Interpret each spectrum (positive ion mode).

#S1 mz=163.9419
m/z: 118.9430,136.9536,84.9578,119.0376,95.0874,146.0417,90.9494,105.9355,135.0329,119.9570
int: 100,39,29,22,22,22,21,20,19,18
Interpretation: Reads as inorganic or metal-containing ion. Eluted at 0.7 min.

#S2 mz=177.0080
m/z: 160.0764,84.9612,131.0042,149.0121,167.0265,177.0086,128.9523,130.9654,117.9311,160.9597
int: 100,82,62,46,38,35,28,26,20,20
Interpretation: Reads as inorganic or metal-containing ion. Eluted at 0.7 min.

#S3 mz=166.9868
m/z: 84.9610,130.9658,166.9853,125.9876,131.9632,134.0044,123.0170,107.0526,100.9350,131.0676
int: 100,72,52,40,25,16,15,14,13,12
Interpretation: Reads as inorganic or metal-containing ion. Eluted at 0.7 min.

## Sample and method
Sample origin: Mus musculus
Mass spectrometer: maXis 4G
Preparation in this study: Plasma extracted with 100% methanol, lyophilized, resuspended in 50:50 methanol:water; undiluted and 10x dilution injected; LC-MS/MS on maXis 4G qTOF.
Extract: methanol
Material: peripheral blood plasma
Dose: 10x dilution
Setting: germ-free
Project: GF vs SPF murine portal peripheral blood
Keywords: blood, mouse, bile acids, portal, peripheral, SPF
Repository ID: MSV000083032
